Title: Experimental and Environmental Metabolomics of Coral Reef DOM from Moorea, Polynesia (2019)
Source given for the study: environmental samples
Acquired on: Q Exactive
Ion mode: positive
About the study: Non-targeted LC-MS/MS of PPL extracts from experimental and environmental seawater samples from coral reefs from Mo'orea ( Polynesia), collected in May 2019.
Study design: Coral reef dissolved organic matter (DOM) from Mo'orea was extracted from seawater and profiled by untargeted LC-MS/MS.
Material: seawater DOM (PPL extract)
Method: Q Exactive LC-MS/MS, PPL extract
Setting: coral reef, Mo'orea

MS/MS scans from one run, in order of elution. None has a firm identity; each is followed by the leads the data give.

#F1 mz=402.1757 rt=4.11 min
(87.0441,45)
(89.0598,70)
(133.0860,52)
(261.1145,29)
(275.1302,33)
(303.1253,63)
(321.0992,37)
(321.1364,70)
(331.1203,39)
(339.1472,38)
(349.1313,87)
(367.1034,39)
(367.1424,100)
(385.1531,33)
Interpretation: The ion is C18H28NO9+. A better scan would help confirm this.

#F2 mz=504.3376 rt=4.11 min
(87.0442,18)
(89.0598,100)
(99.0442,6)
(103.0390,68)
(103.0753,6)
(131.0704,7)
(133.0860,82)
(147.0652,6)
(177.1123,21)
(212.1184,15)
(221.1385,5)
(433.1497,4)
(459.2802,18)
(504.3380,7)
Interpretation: C22H50NO11+; most likely C22H46O11 as [M+NH4]+. No structure assigned. Class: Organooxygen compounds. Estimated probability 0.74.
Assigned peaks: m/z 87.0442 C4H7O2+; m/z 89.0598 C4H9O2+; m/z 99.0442 C5H7O2+; m/z 103.0390 C4H7O3+; m/z 103.0753 C5H11O2+; m/z 131.0704 C6H11O3+; m/z 133.0860 C6H13O3+; m/z 147.0652 C6H11O4+; m/z 177.1123 C8H17O4+; m/z 221.1385 C10H21O5+; m/z 459.2802 C20H43O11+ (loss of C2H7N); m/z 504.3380 C22H50NO11+ (precursor)
Ranked candidates for C22H46O11 [M+NH4]+: CCOCCOCCOCCOCCOCCOCCOCCOCCOCCOCCO (0.30); none of these (0.70)

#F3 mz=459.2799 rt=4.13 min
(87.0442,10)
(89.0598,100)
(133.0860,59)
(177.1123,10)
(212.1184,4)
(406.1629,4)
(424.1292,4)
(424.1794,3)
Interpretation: Likely decaethylene glycol, OCCOCCOCCOCCOCCOCCOCCOCCOCCOCCO (C20H42O11, [M+H]+). Class: Organooxygen compounds. Estimated probability 0.88.
Assigned peaks: m/z 87.0442 C4H7O2+; m/z 89.0598 C4H9O2+ (*CCOCCO); m/z 133.0860 C6H13O3+ (*CCOCCOCCO); m/z 177.1123 C8H17O4+ (*CCOCCOCCOCCO)
Ranked candidates for C20H42O11 [M+H]+: decaethylene glycol, OCCOCCOCCOCCOCCOCCOCCOCCOCCOCCO (0.88); none of these (0.12)

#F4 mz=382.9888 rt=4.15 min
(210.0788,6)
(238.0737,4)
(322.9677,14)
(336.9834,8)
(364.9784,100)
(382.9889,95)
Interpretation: Precursor loses H2O to 364.9784, C2H4O2 to 322.9677. Formula candidates: C13H17BrClO6+ (43% of fragment height).

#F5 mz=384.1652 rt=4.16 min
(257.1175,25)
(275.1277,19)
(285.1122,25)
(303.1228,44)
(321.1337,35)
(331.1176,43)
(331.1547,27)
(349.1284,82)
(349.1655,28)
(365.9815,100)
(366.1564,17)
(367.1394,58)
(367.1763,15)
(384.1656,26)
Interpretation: C18H26NO8+; most likely C18H22O8 as [M+NH4]+. No structure assigned. Estimated probability 0.96.
Assigned peaks: m/z 257.1175 C16H17O3+; m/z 275.1277 C16H19O4+; m/z 285.1122 C17H17O4+ (loss of CH9NO4); m/z 303.1228 C17H19O5+ (loss of CH7NO3); m/z 321.1337 C17H21O6+ (loss of CH5NO2); m/z 331.1176 C18H19O6+ (loss of 2 H2O + NH3); m/z 349.1284 C18H21O7+ (loss of H2O + NH3); m/z 367.1394 C18H23O8+ (loss of NH3); m/z 384.1656 C18H26NO8+ (precursor)

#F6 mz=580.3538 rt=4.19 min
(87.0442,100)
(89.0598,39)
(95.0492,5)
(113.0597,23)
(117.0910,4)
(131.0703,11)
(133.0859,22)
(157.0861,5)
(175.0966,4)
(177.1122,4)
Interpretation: Tentative composition C24H54NO14+. Class: Organooxygen compounds. Estimated probability 0.66.
Assigned peaks: m/z 87.0442 C4H7O2+; m/z 89.0598 C4H9O2+; m/z 95.0492 C6H7O+; m/z 113.0597 C6H9O2+; m/z 117.0910 C6H13O2+; m/z 131.0703 C6H11O3+; m/z 133.0859 C6H13O3+; m/z 157.0861 C8H13O3+; m/z 177.1122 C8H17O4+
Ranked candidates for C24H50O14 [M+NH4]+: OCCOCCOCCOCCOCCOCCOCCOCCOCCOCCOCCOCCOO (0.20); OCCOCCOCCOCCOCCOCCOOCCOCCOCCOCCOCCOCCO (0.04); none of these (0.76)

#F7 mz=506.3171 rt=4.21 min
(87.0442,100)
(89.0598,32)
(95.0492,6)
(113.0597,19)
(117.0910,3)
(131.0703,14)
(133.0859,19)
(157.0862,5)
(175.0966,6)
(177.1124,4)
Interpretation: Tentative composition C21H48NO12+. Class: Organooxygen compounds. Estimated probability 0.69.
Assigned peaks: m/z 87.0442 C4H7O2+; m/z 89.0598 C4H9O2+; m/z 95.0492 C6H7O+; m/z 113.0597 C6H9O2+; m/z 131.0703 C6H11O3+; m/z 133.0859 C6H13O3+; m/z 157.0862 C8H13O3+; m/z 175.0966 C8H15O4+; m/z 177.1124 C8H17O4+
Ranked candidates for C21H44O12 [M+NH4]+: OCCOCCOCC(COCCOCCO)(COCCOCCO)COCCOCCO (0.10); COC(O)COCCOCCOCCOCCOCCOCCOCCOCCOCCO (0.05); none of these (0.85)

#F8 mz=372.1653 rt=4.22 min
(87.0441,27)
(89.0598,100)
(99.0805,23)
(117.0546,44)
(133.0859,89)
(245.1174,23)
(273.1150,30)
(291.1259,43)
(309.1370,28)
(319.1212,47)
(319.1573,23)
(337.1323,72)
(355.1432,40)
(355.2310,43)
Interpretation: The ion is C17H26NO8+. A better scan would help confirm this.
